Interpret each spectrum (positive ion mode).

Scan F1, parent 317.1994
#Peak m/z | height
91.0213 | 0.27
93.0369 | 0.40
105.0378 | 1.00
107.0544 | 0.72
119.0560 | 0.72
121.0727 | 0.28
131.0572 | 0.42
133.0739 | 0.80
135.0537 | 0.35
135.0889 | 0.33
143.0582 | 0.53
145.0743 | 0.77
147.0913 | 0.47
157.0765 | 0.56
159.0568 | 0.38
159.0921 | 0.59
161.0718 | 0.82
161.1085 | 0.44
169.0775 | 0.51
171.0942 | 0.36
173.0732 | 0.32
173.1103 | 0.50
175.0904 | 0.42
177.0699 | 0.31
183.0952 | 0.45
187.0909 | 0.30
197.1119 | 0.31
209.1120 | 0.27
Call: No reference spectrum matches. No confident formula. Small ions: 159.0921 C10H11N2+, 157.0765 C10H9N2+, 147.0913 C9H11N2+. Often a marker: 159.0921 (tryptophan immonium); isomers are possible. Elutes at 5.6 min.

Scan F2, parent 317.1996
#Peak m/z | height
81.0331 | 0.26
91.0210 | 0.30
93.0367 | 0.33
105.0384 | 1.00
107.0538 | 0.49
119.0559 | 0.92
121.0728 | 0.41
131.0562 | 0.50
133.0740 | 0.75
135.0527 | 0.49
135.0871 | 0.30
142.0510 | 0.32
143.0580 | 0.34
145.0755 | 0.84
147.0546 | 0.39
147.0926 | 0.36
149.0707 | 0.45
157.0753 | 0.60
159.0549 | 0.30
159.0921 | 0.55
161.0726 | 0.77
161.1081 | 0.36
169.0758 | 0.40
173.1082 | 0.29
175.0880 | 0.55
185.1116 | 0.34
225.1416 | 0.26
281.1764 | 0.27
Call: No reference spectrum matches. No confident formula. Small ions: 159.0921 C10H11N2+, 145.0755 C9H9N2+, 81.0331 C5H5O+. Often a marker: 159.0921 (tryptophan immonium); isomers are possible. Elutes at 6.3 min.

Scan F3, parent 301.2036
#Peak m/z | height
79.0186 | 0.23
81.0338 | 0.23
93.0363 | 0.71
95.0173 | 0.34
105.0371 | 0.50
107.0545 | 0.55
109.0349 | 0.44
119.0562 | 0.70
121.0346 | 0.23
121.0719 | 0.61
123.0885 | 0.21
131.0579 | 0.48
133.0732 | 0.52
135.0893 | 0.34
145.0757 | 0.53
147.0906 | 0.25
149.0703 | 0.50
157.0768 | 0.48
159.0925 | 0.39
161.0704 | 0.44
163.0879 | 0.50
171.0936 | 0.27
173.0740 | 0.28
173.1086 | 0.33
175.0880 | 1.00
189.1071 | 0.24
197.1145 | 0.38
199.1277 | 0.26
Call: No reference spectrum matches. No confident formula. Small ions: 145.0757 C9H9N2+, 81.0338 C5H5O+. Elutes at 6.7 min.

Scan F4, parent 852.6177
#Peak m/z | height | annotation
71.0476 | 0.04 | 
85.0681 | 0.08 | 
99.0851 | 0.04 | 
107.0529 | 0.02 | 
113.1022 | 0.05 | 
141.1357 | 0.05 | 
154.9831 | 0.03 | 
161.1097 | 0.02 | 
172.9976 | 0.03 | 
183.1882 | 0.02 | 
184.0525 | 0.11 | 
197.2037 | 0.03 | 
216.9048 | 0.02 | 
243.1929 | 0.03 | 
253.2729 | 0.04 | 
309.3062 | 0.03 | 
327.3157 | 0.02 | 
415.3143 | 0.02 | 
425.2931 | 0.04 | 
428.3038 | 0.06 | 
429.3065 | 0.04 | 
665.5439 | 0.02 | 
665.5871 | 0.03 | 
666.5932 | 0.02 | 
667.6019 | 1.00 | C45H79O3+
668.6080 | 0.44 | 
669.6070 | 0.11 | 
670.6157 | 0.04 | 
Call: Tentative composition C48H87NO9P+. Confidence 0.52. Elutes at 7.7 min.

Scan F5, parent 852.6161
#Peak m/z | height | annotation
71.0483 | 0.04 | 
85.0665 | 0.11 | 
91.0197 | 0.02 | 
99.0860 | 0.04 | 
107.0535 | 0.03 | 
113.1015 | 0.07 | 
127.1187 | 0.04 | 
155.1553 | 0.02 | 
184.0516 | 0.05 | 
243.1939 | 0.02 | 
253.2740 | 0.03 | 
327.3186 | 0.03 | 
341.2768 | 0.03 | 
415.3143 | 0.03 | 
425.2907 | 0.04 | 
428.3071 | 0.08 | 
429.3076 | 0.02 | 
665.5936 | 0.03 | 
666.5809 | 0.03 | 
667.6027 | 1.00 | C45H79O3+
668.6088 | 0.62 | C41H83NO3P+
669.6107 | 0.14 | 
717.5440 | 0.02 | 
849.5880 | 0.03 | 
850.7123 | 0.02 | 
Call: Tentative composition C48H87NO9P+. Confidence 0.52. Elutes at 8.2 min.

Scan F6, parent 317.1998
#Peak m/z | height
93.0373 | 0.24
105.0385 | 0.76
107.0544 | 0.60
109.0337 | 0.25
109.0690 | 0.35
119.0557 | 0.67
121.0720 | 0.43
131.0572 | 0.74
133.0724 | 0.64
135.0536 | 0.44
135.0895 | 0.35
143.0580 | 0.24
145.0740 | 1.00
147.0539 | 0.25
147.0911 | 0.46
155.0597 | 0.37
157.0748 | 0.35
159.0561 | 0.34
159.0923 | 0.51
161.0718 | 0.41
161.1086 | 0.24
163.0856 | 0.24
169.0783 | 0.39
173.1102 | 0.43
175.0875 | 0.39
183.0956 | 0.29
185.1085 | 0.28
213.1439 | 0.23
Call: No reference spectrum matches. No confident formula. Elutes at 7.5 min.

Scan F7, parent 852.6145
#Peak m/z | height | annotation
71.0482 | 0.07 | C4H7O+
85.0650 | 0.11 | C5H9O+
93.0370 | 0.04 | 
99.0849 | 0.09 | 
113.1015 | 0.11 | 
127.1237 | 0.03 | 
154.9857 | 0.04 | 
155.1547 | 0.04 | 
183.1888 | 0.04 | 
184.0554 | 0.07 | 
197.2046 | 0.05 | 
201.1413 | 0.03 | 
309.3033 | 0.03 | 
310.3072 | 0.03 | 
339.1817 | 0.05 | 
341.1965 | 0.04 | C18H29O6+
358.2021 | 0.03 | 
425.2958 | 0.05 | 
428.3090 | 0.06 | 
429.3065 | 0.04 | 
434.8662 | 0.04 | 
512.3311 | 0.03 | 
648.8021 | 0.03 | 
665.5344 | 0.04 | 
665.5800 | 0.06 | 
667.6050 | 1.00 | 
668.6071 | 0.40 | 
669.6138 | 0.17 | 
Call: Tentative composition C48H87NO9P+. Confidence 0.52. Elutes at 7.1 min.

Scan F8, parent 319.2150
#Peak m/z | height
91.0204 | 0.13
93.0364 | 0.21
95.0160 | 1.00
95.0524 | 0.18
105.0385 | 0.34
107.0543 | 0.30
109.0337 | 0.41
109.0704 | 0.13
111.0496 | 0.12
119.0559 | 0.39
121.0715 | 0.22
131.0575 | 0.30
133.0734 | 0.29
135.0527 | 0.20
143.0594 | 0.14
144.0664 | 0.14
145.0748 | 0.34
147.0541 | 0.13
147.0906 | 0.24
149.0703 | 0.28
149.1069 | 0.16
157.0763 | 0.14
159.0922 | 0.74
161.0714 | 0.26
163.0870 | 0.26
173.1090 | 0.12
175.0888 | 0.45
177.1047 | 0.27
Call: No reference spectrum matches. No confident formula. Small ions: 159.0922 C10H11N2+, 157.0763 C10H9N2+, 149.1069 C9H13N2+. Often a marker: 159.0922 (tryptophan immonium); isomers are possible. Elutes at 4.6 min.

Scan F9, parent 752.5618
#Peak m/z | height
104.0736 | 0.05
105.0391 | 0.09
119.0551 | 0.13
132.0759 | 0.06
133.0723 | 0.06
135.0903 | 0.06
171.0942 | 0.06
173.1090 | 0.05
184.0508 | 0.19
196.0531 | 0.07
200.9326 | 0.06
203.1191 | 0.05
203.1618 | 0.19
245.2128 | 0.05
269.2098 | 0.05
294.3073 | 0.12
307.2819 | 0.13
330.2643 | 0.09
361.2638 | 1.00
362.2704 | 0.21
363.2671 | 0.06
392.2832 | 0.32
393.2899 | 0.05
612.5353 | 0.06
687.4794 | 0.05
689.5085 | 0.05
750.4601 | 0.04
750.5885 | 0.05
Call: Tentative composition C43H79NO7P+. This scan alone may not settle the call. Elutes at 8.0 min.

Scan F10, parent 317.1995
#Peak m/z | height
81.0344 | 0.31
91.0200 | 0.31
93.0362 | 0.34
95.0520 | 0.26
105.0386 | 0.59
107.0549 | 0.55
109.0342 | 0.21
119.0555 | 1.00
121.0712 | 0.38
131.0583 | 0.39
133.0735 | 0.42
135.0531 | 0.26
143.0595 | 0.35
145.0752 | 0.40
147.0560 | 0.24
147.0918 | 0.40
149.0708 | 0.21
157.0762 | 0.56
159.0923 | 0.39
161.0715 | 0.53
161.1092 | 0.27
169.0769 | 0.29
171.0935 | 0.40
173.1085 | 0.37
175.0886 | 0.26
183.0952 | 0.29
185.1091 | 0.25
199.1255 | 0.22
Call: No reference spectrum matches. No confident formula. Small ions: 157.0762 C10H9N2+, 147.0918 C9H11N2+. Elutes at 6.9 min.

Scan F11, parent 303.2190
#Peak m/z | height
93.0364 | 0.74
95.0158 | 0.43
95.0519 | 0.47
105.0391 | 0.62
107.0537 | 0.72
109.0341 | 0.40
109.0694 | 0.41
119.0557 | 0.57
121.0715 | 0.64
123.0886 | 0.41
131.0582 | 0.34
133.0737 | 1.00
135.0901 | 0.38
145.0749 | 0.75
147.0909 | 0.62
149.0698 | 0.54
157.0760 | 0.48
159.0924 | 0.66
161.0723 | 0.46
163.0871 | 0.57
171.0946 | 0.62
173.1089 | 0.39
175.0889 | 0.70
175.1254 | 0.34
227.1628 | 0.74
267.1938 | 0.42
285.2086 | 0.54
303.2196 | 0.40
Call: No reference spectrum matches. No confident formula. Losses from the precursor: H2O to 285.2086. Small ions: 157.0760 C10H9N2+. Elutes at 5.5 min.

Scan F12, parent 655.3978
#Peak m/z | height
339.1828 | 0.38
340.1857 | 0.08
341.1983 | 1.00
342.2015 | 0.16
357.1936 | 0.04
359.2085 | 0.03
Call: Tentative composition C40H56NaO6+. Elutes at 4.5 min.

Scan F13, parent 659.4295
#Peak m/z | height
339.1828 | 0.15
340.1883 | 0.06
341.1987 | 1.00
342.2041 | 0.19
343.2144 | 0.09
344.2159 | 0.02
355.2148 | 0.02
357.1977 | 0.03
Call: Tentative composition C40H60NaO6+. This ion alone may not settle the call. Elutes at 4.6 min.

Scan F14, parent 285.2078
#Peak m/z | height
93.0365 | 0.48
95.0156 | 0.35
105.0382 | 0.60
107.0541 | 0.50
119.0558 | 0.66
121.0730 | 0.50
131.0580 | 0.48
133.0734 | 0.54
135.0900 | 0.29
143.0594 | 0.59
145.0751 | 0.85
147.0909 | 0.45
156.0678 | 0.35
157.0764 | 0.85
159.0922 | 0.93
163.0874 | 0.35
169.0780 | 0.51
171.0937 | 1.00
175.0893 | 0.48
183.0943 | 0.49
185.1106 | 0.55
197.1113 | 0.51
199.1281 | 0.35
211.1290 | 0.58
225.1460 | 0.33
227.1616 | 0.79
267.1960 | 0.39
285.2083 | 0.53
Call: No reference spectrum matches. No confident formula. Losses from the precursor: H2O to 267.1960. Small ions: 159.0922 C10H11N2+, 157.0764 C10H9N2+. Often a marker: 159.0922 (tryptophan immonium); isomers are possible. Elutes at 5.6 min.

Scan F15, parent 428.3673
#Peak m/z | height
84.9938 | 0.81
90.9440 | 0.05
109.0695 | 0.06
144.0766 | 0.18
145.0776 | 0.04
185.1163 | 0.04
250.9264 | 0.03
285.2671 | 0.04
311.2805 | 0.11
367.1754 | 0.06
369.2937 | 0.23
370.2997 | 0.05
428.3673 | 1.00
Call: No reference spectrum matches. No confident formula. Losses from the precursor: C3H9N to 369.2937. Small ions: 144.0766 C5H10N3O2+. Elutes at 6.7 min.

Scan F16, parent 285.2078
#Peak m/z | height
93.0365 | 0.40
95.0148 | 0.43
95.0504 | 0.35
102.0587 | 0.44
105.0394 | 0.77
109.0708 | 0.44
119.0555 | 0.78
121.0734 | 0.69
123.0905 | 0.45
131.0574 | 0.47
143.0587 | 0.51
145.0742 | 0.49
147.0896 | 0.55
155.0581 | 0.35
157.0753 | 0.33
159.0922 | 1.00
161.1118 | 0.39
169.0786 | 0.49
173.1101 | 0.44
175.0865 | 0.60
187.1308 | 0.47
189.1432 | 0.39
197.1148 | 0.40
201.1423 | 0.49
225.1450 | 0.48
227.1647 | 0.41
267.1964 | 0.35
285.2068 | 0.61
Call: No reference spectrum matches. No confident formula. Losses from the precursor: H2O to 267.1964. Small ions: 159.0922 C10H11N2+. Often a marker: 159.0922 (tryptophan immonium); isomers are possible. Elutes at 7.8 min.

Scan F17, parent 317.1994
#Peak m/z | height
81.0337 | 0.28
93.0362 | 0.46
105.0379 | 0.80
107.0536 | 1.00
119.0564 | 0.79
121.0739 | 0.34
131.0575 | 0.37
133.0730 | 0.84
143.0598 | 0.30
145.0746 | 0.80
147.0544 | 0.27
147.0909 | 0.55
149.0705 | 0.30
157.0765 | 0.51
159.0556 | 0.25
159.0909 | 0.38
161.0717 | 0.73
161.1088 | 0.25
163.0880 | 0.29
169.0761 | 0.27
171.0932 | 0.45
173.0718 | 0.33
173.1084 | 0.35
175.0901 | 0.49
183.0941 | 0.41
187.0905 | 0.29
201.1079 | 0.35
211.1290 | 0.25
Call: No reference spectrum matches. No confident formula. Small ions: 157.0765 C10H9N2+, 81.0337 C5H5O+. Elutes at 4.9 min.

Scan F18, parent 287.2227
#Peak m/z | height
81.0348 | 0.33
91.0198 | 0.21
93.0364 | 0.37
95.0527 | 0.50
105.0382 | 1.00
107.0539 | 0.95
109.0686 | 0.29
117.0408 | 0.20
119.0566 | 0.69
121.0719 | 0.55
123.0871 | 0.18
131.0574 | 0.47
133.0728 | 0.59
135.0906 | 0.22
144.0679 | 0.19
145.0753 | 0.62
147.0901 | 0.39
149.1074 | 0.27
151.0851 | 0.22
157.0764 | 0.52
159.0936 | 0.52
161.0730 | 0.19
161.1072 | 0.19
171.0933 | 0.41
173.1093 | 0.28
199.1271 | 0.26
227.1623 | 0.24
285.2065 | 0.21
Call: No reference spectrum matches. No confident formula. Small ions: 161.1072 C10H13N2+, 157.0764 C10H9N2+, 149.1074 C9H13N2+. Elutes at 5.3 min.

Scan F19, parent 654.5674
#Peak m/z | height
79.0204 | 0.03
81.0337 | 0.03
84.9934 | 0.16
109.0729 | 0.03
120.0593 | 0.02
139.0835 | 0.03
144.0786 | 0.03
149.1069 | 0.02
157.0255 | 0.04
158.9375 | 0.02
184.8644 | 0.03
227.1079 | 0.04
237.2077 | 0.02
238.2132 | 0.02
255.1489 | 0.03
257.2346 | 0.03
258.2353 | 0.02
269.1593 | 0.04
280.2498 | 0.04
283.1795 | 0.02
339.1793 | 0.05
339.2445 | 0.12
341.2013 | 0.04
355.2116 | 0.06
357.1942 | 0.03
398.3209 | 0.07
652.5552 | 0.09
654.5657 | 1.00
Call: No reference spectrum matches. No confident formula. Small ions: 149.1069 C9H13N2+, 81.0337 C5H5O+. Elutes at 8.3 min.

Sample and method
Source: Sarcophyton trocheliophorum
Acquired on: maXis
Preparation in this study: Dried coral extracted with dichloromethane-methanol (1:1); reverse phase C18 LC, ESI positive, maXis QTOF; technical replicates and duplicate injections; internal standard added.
Sample metadata: latitude and longitude as deposited: 7.26 N, 134.52 E; method: C18 reverse phase, ESI positive, maXis; material: soft coral crude extract; extract: dichloromethane-methanol (1:1); setting: Short Drop-Off, outer slope
Title: Sarcophyton coral samples from Palau
